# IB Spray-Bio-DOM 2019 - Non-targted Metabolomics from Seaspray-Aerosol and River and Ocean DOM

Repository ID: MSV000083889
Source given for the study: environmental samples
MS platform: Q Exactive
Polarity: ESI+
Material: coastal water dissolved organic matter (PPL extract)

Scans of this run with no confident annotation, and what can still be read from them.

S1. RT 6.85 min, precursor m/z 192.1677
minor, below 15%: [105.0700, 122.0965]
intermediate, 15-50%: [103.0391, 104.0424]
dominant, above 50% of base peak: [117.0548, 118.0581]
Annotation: Tentative composition C10H23O3+. The selected precursor is its M+1 isotope peak.

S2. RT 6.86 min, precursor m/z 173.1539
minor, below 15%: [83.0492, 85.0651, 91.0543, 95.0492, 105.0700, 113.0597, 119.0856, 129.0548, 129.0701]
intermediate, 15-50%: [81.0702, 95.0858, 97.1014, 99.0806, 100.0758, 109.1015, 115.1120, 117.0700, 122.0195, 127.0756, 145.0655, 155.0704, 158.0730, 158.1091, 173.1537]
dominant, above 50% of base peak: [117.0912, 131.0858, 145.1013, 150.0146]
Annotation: C10H21O2+; most likely C10H20O2 as [M+H]+. No structure assigned.

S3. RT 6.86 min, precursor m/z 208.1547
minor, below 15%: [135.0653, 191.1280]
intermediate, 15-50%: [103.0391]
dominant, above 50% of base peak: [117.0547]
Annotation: C9H22NO4+; most likely C9H18O4 as [M+NH4]+. No structure assigned. Some main peaks are unassigned, so the spectrum may be mixed.

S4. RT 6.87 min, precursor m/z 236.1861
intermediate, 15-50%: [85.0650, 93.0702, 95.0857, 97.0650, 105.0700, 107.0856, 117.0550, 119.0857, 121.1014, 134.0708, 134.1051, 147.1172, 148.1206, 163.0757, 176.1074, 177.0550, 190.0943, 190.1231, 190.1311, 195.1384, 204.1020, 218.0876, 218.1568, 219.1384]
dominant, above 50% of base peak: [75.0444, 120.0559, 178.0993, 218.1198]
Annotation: Tentative composition C11H26NO4+. This scan alone may not settle the call.

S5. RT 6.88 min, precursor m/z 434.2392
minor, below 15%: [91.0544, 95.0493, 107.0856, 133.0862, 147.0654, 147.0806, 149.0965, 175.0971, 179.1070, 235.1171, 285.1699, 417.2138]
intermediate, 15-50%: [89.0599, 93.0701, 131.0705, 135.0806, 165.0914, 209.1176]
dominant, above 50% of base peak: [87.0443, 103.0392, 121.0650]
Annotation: Tentatively O=C(O)COCCOCCOCCOCCOCCOCCOc1ccccc1 (C20H32O9, [M+NH4]+).
Ranked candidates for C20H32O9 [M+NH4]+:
  53% O=C(O)COCCOCCOCCOCCOCCOCCOc1ccccc1
  47% not listed
Peaks:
  87.0443 = C4H7O2+
  89.0599 = C4H9O2+
  91.0544 = C7H7+
  93.0701 = C7H9+
  95.0493 = C6H7O+
  103.0392 = C4H7O3+
  107.0856 = C8H11+
  121.0650 = C8H9O+
  131.0705 = C6H11O3+
  133.0862 = C6H13O3+
  135.0806 = C9H11O+
  147.0654 = C6H11O4+
  147.0806 = C10H11O+
  149.0965 = C10H13O+
  165.0914 = C10H13O2+
  175.0971 = C8H15O4+
  179.1070 = C11H15O2+
  209.1176 = C12H17O3+
  235.1171 = C10H19O6+
  285.1699 = C15H25O5+

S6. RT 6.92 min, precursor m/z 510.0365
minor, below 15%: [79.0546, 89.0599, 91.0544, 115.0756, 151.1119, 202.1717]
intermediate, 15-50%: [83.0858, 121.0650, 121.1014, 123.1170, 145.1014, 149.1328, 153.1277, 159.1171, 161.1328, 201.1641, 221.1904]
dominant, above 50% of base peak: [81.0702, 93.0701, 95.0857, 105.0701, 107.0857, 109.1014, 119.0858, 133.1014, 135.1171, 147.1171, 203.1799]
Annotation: By mass alone: 161.1328 C12H17+, 159.1171 C12H15+, 153.1277 C10H17O+, 151.1119 C10H15O+, 149.1328 C11H17+, 147.1171 C11H15+, 145.1014 C11H13+, 135.1171 C10H15+, 133.1014 C10H13+, 123.1170 C9H15+, 121.1014 C9H13+, 121.0650 C8H9O+, 119.0858 C9H11+, 115.0756 C6H11O2+, 109.1014 C8H13+, 107.0857 C8H11+, 105.0701 C8H9+, 95.0857 C7H11+, 93.0701 C7H9+, 91.0544 C7H7+, 89.0599 C4H9O2+, 83.0858 C6H11+, 81.0702 C6H9+, 79.0546 C6H7+.

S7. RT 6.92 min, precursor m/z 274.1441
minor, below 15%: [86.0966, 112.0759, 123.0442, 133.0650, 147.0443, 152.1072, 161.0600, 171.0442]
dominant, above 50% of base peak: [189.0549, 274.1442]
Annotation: [M+H]+ of C16H19NO3; a weak lead is O=C(C=CC=Cc1ccc(O)c(O)c1)N1CCCCC1 or something close to it.
Ranked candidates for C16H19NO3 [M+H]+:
  40% O=C(C=CC=Cc1ccc(O)c(O)c1)N1CCCCC1
  3% O=C(C=CC=Cc1cccc(O)c1O)N1CCCCC1 (in silico)
  57% not listed
Peaks:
  86.0966 = C5H12N+
  112.0759 = C6H10NO+
  123.0442 = C7H7O2+
  133.0650 = C9H9O+
  147.0443 = C9H7O2+
  152.1072 = C9H14NO+
  161.0600 = C10H9O2+
  171.0442 = C11H7O2+
  189.0549 = C11H9O3+ (C5H11N lost)
  274.1442 = precursor

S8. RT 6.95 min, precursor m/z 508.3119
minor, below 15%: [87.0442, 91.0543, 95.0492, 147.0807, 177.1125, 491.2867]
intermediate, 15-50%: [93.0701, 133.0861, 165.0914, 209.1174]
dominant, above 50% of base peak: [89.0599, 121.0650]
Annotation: Likely OCCOCCOCCOCCOCCOCCOCCOCCOCCOc1ccccc1 (C24H42O10, [M+NH4]+).
Ranked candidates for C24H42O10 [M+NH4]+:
  76% OCCOCCOCCOCCOCCOCCOCCOCCOCCOc1ccccc1
  24% not listed
Peaks:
  87.0442 = C4H7O2+
  89.0599 = C4H9O2+
  91.0543 = C7H7+
  93.0701 = C7H9+
  95.0492 = C6H7O+
  121.0650 = C8H9O+
  133.0861 = C6H13O3+
  147.0807 = C10H11O+
  165.0914 = C10H13O2+
  177.1125 = C8H17O4+
  209.1174 = C12H17O3+
  491.2867 = C24H43O10+ (NH3 lost)

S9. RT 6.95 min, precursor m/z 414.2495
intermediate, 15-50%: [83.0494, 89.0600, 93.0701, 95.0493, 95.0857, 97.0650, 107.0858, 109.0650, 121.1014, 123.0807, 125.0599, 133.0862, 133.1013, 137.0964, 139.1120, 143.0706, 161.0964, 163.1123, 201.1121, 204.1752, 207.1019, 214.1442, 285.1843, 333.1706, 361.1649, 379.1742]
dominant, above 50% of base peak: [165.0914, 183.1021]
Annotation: C21H36NO7+; most likely C21H35NO7 as [M+H]+. No structure assigned.
Peaks:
  83.0494 = C5H7O+
  89.0600 = C4H9O2+
  93.0701 = C7H9+
  95.0493 = C6H7O+
  95.0857 = C7H11+
  97.0650 = C6H9O+
  107.0858 = C8H11+
  109.0650 = C7H9O+
  121.1014 = C9H13+
  123.0807 = C8H11O+
  125.0599 = C7H9O2+
  133.0862 = C6H13O3+
  133.1013 = C10H13+
  137.0964 = C9H13O+
  139.1120 = C9H15O+
  143.0706 = C7H11O3+
  161.0964 = C11H13O+
  163.1123 = C11H15O+
  165.0914 = C10H13O2+
  183.1021 = C10H15O3+
  201.1121 = C10H17O4+
  204.1752 = C14H22N+
  207.1019 = C12H15O3+
  214.1442 = C11H20NO3+
  285.1843 = C19H25O2+
  333.1706 = C19H25O5+ (C2H11NO2 lost)

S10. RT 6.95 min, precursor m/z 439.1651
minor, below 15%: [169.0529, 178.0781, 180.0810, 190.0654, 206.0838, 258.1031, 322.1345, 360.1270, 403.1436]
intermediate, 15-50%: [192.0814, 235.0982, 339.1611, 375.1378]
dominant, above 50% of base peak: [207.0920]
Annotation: C22H24ClN6O2+; most likely C22H23ClN6O2 as [M+H]+. No structure assigned.
Ranked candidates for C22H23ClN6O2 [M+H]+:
  16% CCCC(O)c1nc(Cl)c(CO)n1Cc1ccc(-c2ccccc2-c2nn[nH]n2)cc1
  14% CC(O)CCc1nc(Cl)c(CO)n1Cc1ccc(-c2ccccc2-c2nn[nH]n2)cc1
  70% not listed
Peaks:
  169.0529 = C8H10ClN2+
  180.0810 = C13H10N+
  190.0654 = C14H8N+
  192.0814 = C14H10N+
  207.0920 = C14H11N2+
  235.0982 = C14H11N4+
  258.1031 = C17H12N3+
  339.1611 = C22H19N4+
  403.1436 = C22H20ClN6+ (2 H2O lost)

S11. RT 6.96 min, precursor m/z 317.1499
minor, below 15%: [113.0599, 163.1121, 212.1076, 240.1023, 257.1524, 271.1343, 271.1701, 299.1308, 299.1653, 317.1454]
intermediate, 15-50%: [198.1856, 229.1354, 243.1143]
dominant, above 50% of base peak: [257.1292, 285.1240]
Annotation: C17H21N2O4+; most likely C17H20N2O4 as [M+H]+. No structure assigned.
Peaks:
  113.0599 = C6H9O2+
  163.1121 = C11H15O+
  212.1076 = C14H14NO+
  240.1023 = C15H14NO2+ (C2H7NO2 lost)
  257.1292 = C15H17N2O2+ (C2H4O2 lost)
  285.1240 = C16H17N2O3+ (CH4O lost)

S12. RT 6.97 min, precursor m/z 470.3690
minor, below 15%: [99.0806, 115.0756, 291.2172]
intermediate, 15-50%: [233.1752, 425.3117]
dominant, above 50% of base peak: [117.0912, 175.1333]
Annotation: C23H52NO8+; most likely C23H48O8 as [M+NH4]+. No structure assigned. This scan alone may not settle the call.
Ranked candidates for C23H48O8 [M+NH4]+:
  19% CCOC(C)COC(C)COC(C)COC(C)COC(C)COC(C)COC(C)CO
  18% CCOCC(C)OCC(C)OCC(C)OCC(C)OCC(C)OCC(C)OCC(C)O
  63% not listed
Peaks:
  99.0806 = C6H11O+
  115.0756 = C6H11O2+
  117.0912 = C6H13O2+
  175.1333 = C9H19O3+
  233.1752 = C12H25O4+
  425.3117 = C21H45O8+ (C2H7N lost)

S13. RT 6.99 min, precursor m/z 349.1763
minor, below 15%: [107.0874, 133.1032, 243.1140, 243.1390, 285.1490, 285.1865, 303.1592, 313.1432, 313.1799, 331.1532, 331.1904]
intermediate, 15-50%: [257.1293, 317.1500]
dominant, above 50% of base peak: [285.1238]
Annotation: C18H25N2O5+; most likely C18H24N2O5 as [M+H]+. No structure assigned.
Peaks:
  243.1140 = C14H15N2O2+
  243.1390 = C16H19O2+
  257.1293 = C15H17N2O2+ (C3H8O3 lost)
  285.1238 = C16H17N2O3+ (C2H8O2 lost)
  317.1500 = C17H21N2O4+ (CH4O lost)

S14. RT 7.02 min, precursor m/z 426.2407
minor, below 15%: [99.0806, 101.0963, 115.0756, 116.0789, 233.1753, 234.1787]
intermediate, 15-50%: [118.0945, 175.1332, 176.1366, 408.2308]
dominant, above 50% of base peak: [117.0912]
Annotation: [M+H]+ of C23H36ClNO4; a weak lead is CC(=CCC1CCCC2(CCCC2C(C)C=CC(O)C=C(Cl)CCO)N1)C(=O)O or something close to it. This scan alone may not settle the call.
Ranked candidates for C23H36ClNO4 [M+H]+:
  24% CC(=CCC1CCCC2(CCCC2C(C)C=CC(O)C=C(Cl)CCO)N1)C(=O)O
  76% not listed
Peaks:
  99.0806 = C6H11O+
  101.0963 = C6H13O+
  115.0756 = C6H11O2+
  117.0912 = C6H13O2+
  175.1332 = C9H19O3+
  233.1753 = C12H25O4+
  408.2308 = C23H35ClNO3+ (H2O lost)

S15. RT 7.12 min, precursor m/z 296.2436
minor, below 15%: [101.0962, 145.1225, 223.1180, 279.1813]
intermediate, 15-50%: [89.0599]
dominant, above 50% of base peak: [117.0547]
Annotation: C14H34NO5+; most likely C14H30O5 as [M+NH4]+. No structure assigned.
Peaks:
  89.0599 = C4H9O2+
  101.0962 = C6H13O+
  117.0547 = C5H9O3+
  145.1225 = C8H17O2+

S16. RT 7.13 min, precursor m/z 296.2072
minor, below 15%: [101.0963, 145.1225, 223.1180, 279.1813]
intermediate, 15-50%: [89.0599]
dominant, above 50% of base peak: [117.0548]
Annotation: Tentatively methyl 2-[2-[2-(2-butoxyethoxy)ethoxy]ethoxy]acetate, CCCCOCCOCCOCCOCC(=O)OC (C13H26O6, [M+NH4]+).
Ranked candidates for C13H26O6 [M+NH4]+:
  66% methyl 2-[2-[2-(2-butoxyethoxy)ethoxy]ethoxy]acetate, CCCCOCCOCCOCCOCC(=O)OC
  34% not listed
Peaks:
  89.0599 = C4H9O2+
  101.0963 = C6H13O+
  117.0548 = C5H9O3+
  145.1225 = C8H17O2+
  223.1180 = C9H19O6+ (C4H11N lost)
  279.1813 = C13H27O6+ (NH3 lost)

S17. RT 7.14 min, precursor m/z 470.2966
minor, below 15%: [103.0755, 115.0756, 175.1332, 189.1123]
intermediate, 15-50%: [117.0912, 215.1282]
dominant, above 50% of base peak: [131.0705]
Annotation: Tentative composition C21H44NO10+.
Peaks:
  103.0755 = C5H11O2+
  115.0756 = C6H11O2+
  117.0912 = C6H13O2+
  131.0705 = C6H11O3+
  175.1332 = C9H19O3+
  189.1123 = C9H17O4+
  215.1282 = C11H19O4+

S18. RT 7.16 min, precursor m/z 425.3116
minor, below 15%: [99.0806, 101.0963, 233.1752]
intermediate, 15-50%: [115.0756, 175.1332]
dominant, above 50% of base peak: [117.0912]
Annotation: Tentatively PPG (7), CC(O)COC(C)COC(C)COC(C)COC(C)COC(C)COC(C)CO (C21H44O8, [M+H]+). Likely class: Organooxygen compounds.
Ranked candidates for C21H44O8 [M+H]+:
  57% PPG (7), CC(O)COC(C)COC(C)COC(C)COC(C)COC(C)COC(C)CO
  7% CC(O)COCC(C)OCC(C)OCC(C)OCC(C)OCC(C)OCC(C)O
  6% OCCCOCCCOCCCOCCCOCCCOCCCOCCCO
  30% not listed
Peaks:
  99.0806 = C6H11O+
  101.0963 = C6H13O+
  115.0756 = C6H11O2+
  117.0912 = C6H13O2+
  175.1332 = C9H19O3+
  233.1752 = C12H25O4+

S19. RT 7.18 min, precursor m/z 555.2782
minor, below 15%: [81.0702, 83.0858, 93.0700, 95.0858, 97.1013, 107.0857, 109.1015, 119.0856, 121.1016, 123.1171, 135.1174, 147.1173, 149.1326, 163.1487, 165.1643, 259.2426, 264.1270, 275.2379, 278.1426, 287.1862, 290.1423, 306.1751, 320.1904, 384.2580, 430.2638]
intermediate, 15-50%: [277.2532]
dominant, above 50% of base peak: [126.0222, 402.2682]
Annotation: C24H47N2O8S2+; most likely C24H46N2O8S2 as [M+H]+. No structure assigned.
Peaks:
  81.0702 = C6H9+
  83.0858 = C6H11+
  93.0700 = C7H9+
  95.0858 = C7H11+
  97.1013 = C7H13+
  107.0857 = C8H11+
  109.1015 = C8H13+
  119.0856 = C9H11+
  121.1016 = C9H13+
  123.1171 = C9H15+
  126.0222 = C2H8NO3S+
  135.1174 = C10H15+
  147.1173 = C11H15+
  149.1326 = C11H17+
  163.1487 = C12H19+
  165.1643 = C12H21+
  259.2426 = C19H31+
  264.1270 = C11H22NO4S+
  275.2379 = C19H31O+
  277.2532 = C19H33O+
  278.1426 = C12H24NO4S+
  290.1423 = C13H24NO4S+
  320.1904 = C15H30NO4S+
  384.2580 = C21H38NO3S+
  402.2682 = C21H40NO4S+
  430.2638 = C22H40NO5S+
